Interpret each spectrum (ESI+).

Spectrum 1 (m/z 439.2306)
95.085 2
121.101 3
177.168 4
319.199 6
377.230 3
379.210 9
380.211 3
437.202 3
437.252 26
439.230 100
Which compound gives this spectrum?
Composition C21H36NaO8+; not identified further. A better scan would help confirm this. RT = 5.7 min

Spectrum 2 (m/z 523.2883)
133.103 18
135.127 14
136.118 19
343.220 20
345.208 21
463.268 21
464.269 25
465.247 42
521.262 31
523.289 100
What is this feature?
Tentative composition C26H44NaO9+. A better scan would help confirm this. RT = 5.8 min

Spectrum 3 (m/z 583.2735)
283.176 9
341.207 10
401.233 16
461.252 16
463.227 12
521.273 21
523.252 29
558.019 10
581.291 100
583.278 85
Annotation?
Precursor loses C2H4O2 to 523.252. RT = 5.5 min

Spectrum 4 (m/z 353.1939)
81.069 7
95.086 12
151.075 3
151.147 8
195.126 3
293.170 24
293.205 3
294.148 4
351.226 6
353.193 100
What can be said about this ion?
Tentative composition C17H30NaO6+. RT = 5.6 min

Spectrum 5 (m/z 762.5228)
89.060 8 C4H9O2+
93.985 8
133.089 7
199.170 100 C12H23O2+
200.172 30
371.160 6
407.214 6
583.281 6
595.321 7
762.523 59 C36H76NO15+ (precursor)
Identity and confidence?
Tentatively CCCCCCCCCC(=O)OCCOCCOCCOCCOCCOCCOCCOCCOCCOCCOCCOCCOCCO (C36H72O15, [M+NH4]+). A better scan would help confirm this. (p = 0.68). RT = 5.6 min.
Possible structures for C36H72O15 [M+NH4]+ (probability): CCCCCCCCCC(=O)OCCOCCOCCOCCOCCOCCOCCOCCOCCOCCOCCOCCOCCO, p=0.68; other, p=0.32

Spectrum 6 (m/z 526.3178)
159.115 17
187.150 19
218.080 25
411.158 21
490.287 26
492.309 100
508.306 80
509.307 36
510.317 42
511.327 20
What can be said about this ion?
Precursor loses H2O to 508.306. RT = 5.6 min

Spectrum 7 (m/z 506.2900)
121.064 12 C8H9O+
136.040 4 C7H6NO2+
147.080 8 C10H11O+
154.050 4 C7H8NO3+
161.096 6 C11H13O+
173.096 6 C12H13O+
236.092 4 C12H14NO4+
353.248 8
488.279 4 C24H43NO7P+ (loss of H2O)
506.290 100 C24H45NO8P+ (precursor)
What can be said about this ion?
Tentative composition C24H45NO8P+. A better scan would help confirm this. (p = 0.60). RT = 5.7 min

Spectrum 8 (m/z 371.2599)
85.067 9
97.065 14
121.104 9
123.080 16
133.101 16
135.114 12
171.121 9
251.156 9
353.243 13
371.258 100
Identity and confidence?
Composition C24H35O3+; not identified further. A better scan would help confirm this. RT = 5.8 min

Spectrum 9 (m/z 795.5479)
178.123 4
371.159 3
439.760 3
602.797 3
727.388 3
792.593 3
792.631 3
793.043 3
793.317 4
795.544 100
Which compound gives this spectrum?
Tentative composition C39H80NaO14+. Another ion of the same compound would help confirm this. RT = 5.8 min

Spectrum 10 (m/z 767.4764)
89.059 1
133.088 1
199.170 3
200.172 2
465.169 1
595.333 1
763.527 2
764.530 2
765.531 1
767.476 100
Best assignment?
Tentatively CCCCCCCCCC(=O)OCCOCCOCCOCCOCCOCCOCCOCCOCCOCCOCCOCCOCCO (C36H72O15, [M+Na]+). RT = 5.6 min

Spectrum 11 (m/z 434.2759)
133.063 17
135.116 25 C10H15+
149.131 28 C11H17+
177.163 100 C13H21+
237.191 27
297.206 62 C17H29O4+
298.217 24 C20H28NO+
317.212 15 C20H29O3+
357.225 41 C19H33O6+ (loss of C2H7NO2)
377.230 15
What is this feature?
Composition C21H40NO8+; not identified further. A better scan would help confirm this. (p = 0.97). RT = 5.7 min

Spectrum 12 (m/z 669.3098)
227.179 18 C17H23+
228.188 7 C17H24+•
359.215 9
489.250 6
547.291 8
549.269 13
607.313 8
609.287 26 C29H46NaO12+ (loss of C2H4O2)
667.339 27
669.313 100 C31H50NaO14+ (precursor)
Annotation?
Tentative composition C31H50NaO14+. (p = 0.62). RT = 5.7 min

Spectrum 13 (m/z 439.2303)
79.056 2
135.118 2
177.165 7
319.187 11 C17H28NaO4+
377.227 3 C20H34NaO5+ (loss of CH2O3)
379.210 20
380.211 5
437.203 5
437.247 6
439.229 100 C21H36NaO8+ (precursor)
What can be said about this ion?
Tentative composition C21H36NaO8+. (p = 0.83). RT = 5.7 min

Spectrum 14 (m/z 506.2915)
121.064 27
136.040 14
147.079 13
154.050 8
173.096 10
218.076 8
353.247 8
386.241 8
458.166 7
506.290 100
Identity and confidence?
No confident match or formula. RT = 5.7 min

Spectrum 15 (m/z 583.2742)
159.117 5 C12H15+
199.169 80 C12H23O2+
200.174 5
201.163 16 C15H21+
463.231 10
523.249 22 C25H40NaO10+ (loss of C2H4O2)
524.250 6
569.392 14
581.289 13
583.273 100 C27H44NaO12+ (precursor)
What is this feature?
Tentative composition C27H44NaO12+. (p = 0.58). RT = 5.6 min

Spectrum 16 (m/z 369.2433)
121.064 100 C8H9O+
135.080 18 C9H11O+
135.116 13 C10H15+
173.096 20 C12H13O+
189.167 12
235.169 25 C15H23O2+
269.192 16
327.198 12
345.213 21
351.240 14
Which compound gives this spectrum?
Tentative composition C24H33O3+. (p = 0.61). RT = 5.6 min.
Possible structures for C24H32O3 [M+H]+ (probability): CCC=CCOC1CC2C(CCC3(C)C(=O)CCC23)C2(C)C=CC(=O)C=C12, p=0.09; C=CCC1CC2=CC(=O)C=CC2(C)C2CCC3(C)C(OC(C)=O)CCC3C12, p=0.04; other, p=0.87

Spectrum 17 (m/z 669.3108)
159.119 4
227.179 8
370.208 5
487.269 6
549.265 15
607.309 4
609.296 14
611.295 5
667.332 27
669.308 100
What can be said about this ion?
Tentative composition C31H50NaO14+. A better scan would help confirm this. RT = 5.8 min

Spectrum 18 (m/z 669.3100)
145.101 7 C11H13+
158.107 4
227.179 14 C17H23+
549.271 9 C29H41O10+
550.279 7 C29H42O10+•
608.312 4 C30H49NaO11+•
609.291 27 C31H45O12+ (loss of H5NaO2)
610.290 7
667.335 14
669.308 100 C31H50NaO14+ (precursor)
Which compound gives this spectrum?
Tentative composition C31H50NaO14+. (p = 0.71). RT = 5.7 min

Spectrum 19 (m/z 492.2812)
119.085 9 C9H11+
133.101 14 C10H13+
175.148 100 C13H19+
176.154 21
353.230 9 C20H33O5+
415.233 67 C21H35O8+ (loss of C2H7NO2)
416.229 12 C20H34NO8+ (loss of C3H8O2)
421.135 8
435.223 8 C20H35O10+ (loss of C3H7N)
444.147 10
Annotation?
Likely formula C23H38O10 ([M+NH4]+, ion C23H42NO10+). (p = 0.82). RT = 5.4 min.
Possible structures for C23H38O10 [M+NH4]+ (probability): (4,6,7,9-tetraacetyloxy-5-propyldecan-2-yl) acetate, CCCC(C(CC(C)OC(C)=O)OC(C)=O)C(OC(C)=O)C(CC(C)OC(C)=O)OC(C)=O, p=0.09; CCCC(CC(CC(CC(CC(C)OC(C)=O)OC(C)=O)OC(C)=O)OC(C)=O)OC(C)=O (in silico), p=0.05; other, p=0.86

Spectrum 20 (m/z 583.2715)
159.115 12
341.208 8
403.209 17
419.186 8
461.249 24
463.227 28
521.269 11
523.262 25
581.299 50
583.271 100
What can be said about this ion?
Tentative composition C27H44NaO12+. A better scan would help confirm this. RT = 5.5 min

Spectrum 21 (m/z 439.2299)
111.116 1 C8H15+
177.164 5 C13H21+
195.177 1
319.191 5 C19H27O4+
320.189 2
379.209 13 C19H32NaO6+ (loss of C2H4O2)
380.211 4
437.191 3
437.248 7
439.230 100 C21H36NaO8+ (precursor)
Which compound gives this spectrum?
Composition C21H36NaO8+; not identified further. A better scan would help confirm this. (p = 0.92). RT = 5.7 min

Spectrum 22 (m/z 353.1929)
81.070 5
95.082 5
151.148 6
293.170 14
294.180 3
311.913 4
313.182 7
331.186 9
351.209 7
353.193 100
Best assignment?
Tentative composition C17H30NaO6+. RT = 5.6 min

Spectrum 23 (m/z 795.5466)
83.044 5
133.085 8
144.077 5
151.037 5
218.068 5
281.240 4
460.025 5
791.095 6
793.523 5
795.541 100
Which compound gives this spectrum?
Tentative composition C39H80NaO14+. Another ion of the same compound would help confirm this. RT = 5.8 min

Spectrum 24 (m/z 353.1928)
81.070 2 C6H9+
95.085 5 C7H11+
151.149 10
271.187 2 C13H28NaO4+ (loss of C4H2O2)
293.171 17 C15H26NaO4+ (loss of C2H4O2)
314.196 2
331.195 4
343.670 3
351.218 10
353.192 100 C17H30NaO6+ (precursor)
Which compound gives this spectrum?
Composition C17H30NaO6+; not identified further. A better scan would help confirm this. (p = 0.93). RT = 5.6 min

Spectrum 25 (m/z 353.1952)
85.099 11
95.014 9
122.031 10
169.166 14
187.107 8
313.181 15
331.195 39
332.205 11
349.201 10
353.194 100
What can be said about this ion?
Tentative composition C17H30NaO6+. A better scan would help confirm this. RT = 5.5 min

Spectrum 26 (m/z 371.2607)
121.064 100 C8H9O+
122.069 8
135.080 8 C9H11O+
147.081 19 C10H11O+
161.096 11 C11H13O+
237.185 9 C15H25O2+
335.238 18 C24H31O+ (loss of 2 H2O)
353.248 29 C24H33O2+ (loss of H2O)
354.255 10
371.258 40 C24H35O3+ (precursor)
Which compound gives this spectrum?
Tentatively 3-Oxochola-1,4-dien-24-oic Acid, CC(CCC(=O)O)C1CCC2C3CCC4=CC(=O)C=CC4(C)C3CCC12C (C24H34O3, [M+H]+). (p = 0.62). RT = 5.7 min.
Possible structures for C24H34O3 [M+H]+ (probability): 3-Oxochola-1,4-dien-24-oic Acid, CC(CCC(=O)O)C1CCC2C3CCC4=CC(=O)C=CC4(C)C3CCC12C, p=0.62; other, p=0.38

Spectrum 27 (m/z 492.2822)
119.086 14
133.100 10 C10H13+
145.100 8 C11H13+
175.148 100 C13H19+
176.153 9
355.206 9
415.236 45
419.186 20
437.186 9
444.156 11
Best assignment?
Likely formula C23H38O10 ([M+NH4]+, ion C23H42NO10+). A better scan would help confirm this. (p = 0.86). RT = 5.4 min

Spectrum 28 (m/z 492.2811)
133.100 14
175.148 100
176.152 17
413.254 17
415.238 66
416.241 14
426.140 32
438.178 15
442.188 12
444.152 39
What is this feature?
Composition C23H42NO10+; not identified further. A better scan would help confirm this. RT = 5.4 min

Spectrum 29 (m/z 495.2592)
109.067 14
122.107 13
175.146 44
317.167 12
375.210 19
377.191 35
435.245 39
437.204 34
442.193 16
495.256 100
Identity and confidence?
Tentative composition C24H40NaO9+. A better scan would help confirm this. RT = 5.4 min

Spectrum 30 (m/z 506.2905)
121.064 13 C8H9O+
136.039 7 C7H6NO2+
147.080 9 C10H11O+
161.096 6 C11H13O+
173.096 6 C12H13O+
236.093 6
335.233 4 C17H36O4P+
353.244 9 C17H38O5P+
386.232 4 C23H32NO4+
506.290 100 C24H45NO8P+ (precursor)
What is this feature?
Tentative composition C24H45NO8P+. A better scan would help confirm this. (p = 0.60). RT = 5.7 min

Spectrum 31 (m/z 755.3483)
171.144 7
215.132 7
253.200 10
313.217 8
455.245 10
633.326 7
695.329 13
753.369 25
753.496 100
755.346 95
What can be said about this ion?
Tentative composition C35H56NaO16+. Another ion of the same compound would help confirm this. RT = 5.9 min

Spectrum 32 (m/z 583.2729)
89.059 6 C4H9O2+
177.112 3
199.170 100 C12H23O2+
200.174 11
201.166 9
243.194 3
523.253 12
569.390 19
581.294 5
583.272 46 C27H44NaO12+ (precursor)
What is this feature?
Tentative composition C27H44NaO12+. (p = 0.58). RT = 5.6 min

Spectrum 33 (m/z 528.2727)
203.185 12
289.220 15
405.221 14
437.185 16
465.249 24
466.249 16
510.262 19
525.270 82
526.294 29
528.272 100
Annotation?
Precursor loses H2O to 510.262. RT = 5.7 min

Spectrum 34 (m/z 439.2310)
89.057 9
121.102 9 C9H13+
133.087 5 C6H13O3+
177.164 31 C13H21+
283.173 13 C12H27O7+
319.189 6
379.208 12 C19H32NaO6+ (loss of C2H4O2)
423.330 30
437.243 7
439.232 100 C21H36NaO8+ (precursor)
Which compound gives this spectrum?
Tentative composition C21H36NaO8+. A better scan would help confirm this. (p = 0.79). RT = 5.9 min

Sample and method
Organism: Homo sapiens
MS platform: maXis
Study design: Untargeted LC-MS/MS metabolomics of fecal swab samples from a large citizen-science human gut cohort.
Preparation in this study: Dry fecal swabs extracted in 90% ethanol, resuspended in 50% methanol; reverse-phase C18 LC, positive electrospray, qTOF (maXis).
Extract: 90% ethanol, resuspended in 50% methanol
Clinical group: unhealthy (not otherwise specified)
Material: feces
Data set: AmericanGut3K dataset
